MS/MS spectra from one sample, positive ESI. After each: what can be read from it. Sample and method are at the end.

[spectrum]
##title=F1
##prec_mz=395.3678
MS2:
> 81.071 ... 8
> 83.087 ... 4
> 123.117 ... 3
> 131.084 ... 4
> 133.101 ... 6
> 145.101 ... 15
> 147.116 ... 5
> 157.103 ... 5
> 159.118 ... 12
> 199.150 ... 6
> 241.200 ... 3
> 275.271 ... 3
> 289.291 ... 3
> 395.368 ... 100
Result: Ion formula C29H47+; adduct and structure open. A better scan would help confirm this. Elutes at 492 s.

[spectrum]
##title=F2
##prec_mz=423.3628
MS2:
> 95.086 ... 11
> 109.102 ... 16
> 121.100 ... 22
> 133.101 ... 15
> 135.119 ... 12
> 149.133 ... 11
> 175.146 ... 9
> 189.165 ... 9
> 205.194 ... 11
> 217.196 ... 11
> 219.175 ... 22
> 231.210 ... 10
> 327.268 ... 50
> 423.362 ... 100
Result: Ion C30H47O+, likely [M+H]+ of C30H46O; structure open. Confidence 0.83. Elutes at 492 s.
Peak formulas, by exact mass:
- 95.086 C7H11+
- 109.102 C8H13+
- 121.100 C9H13+
- 133.101 C10H13+
- 149.133 C11H17+
- 189.165 C14H21+
- 205.194 C15H25+
- 217.196 C16H25+
- 219.175 C15H23O+
- 231.210 C17H27+ loss of C13H20O
- 327.268 C23H35O+ loss of C7H12
- 423.362 C30H47O+ (precursor)

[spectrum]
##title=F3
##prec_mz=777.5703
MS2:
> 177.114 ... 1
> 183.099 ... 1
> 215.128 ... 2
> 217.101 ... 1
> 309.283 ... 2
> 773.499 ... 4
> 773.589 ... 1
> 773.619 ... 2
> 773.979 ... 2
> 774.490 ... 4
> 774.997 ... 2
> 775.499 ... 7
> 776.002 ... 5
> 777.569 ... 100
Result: Best ion formula, uncertain: C40H82NaO12+. Another ion of the same compound would help confirm this. Elutes at 492 s.

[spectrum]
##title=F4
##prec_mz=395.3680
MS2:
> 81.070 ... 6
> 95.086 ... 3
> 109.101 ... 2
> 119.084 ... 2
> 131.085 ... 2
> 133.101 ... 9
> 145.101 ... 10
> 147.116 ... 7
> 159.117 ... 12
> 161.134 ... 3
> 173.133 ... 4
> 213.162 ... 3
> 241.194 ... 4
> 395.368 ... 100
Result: Best ion formula, uncertain: C29H47+. Confidence 0.88. Elutes at 492 s.
Peak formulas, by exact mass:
- 81.070 C6H9+
- 95.086 C7H11+
- 109.101 C8H13+
- 131.085 C10H11+
- 133.101 C10H13+
- 145.101 C11H13+
- 147.116 C11H15+
- 159.117 C12H15+
- 173.133 C13H17+
- 241.194 C18H25+ loss of C11H22
- 395.368 C29H47+ (precursor)
Possible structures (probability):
- Ikshusterol, CCC(CCC(C)C1CCC2C3C(O)C=C4CC(O)CCC4(C)C3CCC12C)C(C)C as [M+H-2H2O]+: 0.19
- Stigmast-4-ene-3,6-diol, CCC(CCC(C)C1CCC2C3CC(O)C4=CC(O)CCC4(C)C3CCC12C)C(C)C as [M+H-2H2O]+: 0.04
- CCC(CCC(C)C1CCC2C3C=CC4=CC=CCC4(C)C3CCC12C)C(C)C as [M+H]+: 0.04
- other: 0.73

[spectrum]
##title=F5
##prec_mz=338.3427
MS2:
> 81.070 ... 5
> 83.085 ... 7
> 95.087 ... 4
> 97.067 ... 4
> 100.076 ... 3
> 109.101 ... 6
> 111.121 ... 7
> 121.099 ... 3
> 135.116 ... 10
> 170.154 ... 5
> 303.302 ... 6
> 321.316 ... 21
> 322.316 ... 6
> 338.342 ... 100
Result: Ion C22H44NO+, likely [M+H]+ of C22H43NO; structure open. Elutes at 493 s.

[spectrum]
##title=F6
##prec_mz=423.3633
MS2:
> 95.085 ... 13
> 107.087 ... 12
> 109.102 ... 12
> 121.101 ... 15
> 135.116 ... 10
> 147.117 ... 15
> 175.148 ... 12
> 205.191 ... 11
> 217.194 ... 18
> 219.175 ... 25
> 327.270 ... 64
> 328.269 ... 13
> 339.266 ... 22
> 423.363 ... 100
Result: Ion C30H47O+, likely [M+H]+ of C30H46O; structure open. Confidence 0.82. Elutes at 493 s.
Peak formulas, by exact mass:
- 95.085 C7H11+
- 109.102 C8H13+
- 121.101 C9H13+
- 147.117 C11H15+
- 175.148 C13H19+
- 217.194 C16H25+
- 219.175 C15H23O+
- 327.270 C23H35O+ loss of C7H12
- 423.363 C30H47O+ (precursor)

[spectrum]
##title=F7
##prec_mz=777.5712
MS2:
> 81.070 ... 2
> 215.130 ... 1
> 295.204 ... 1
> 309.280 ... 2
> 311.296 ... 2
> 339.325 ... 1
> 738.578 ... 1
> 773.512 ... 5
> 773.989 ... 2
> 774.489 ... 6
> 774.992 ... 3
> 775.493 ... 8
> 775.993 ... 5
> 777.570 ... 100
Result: Best ion formula, uncertain: C40H82NaO12+. Another ion of the same compound would help confirm this. Elutes at 493 s.

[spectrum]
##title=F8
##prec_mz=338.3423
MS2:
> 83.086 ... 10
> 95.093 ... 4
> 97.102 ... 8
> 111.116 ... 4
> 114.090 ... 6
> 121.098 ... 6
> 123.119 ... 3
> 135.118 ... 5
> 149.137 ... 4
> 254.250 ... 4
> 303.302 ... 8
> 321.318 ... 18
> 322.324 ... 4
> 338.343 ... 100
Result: Ion formula C22H44NO+; adduct and structure open. Elutes at 493 s.
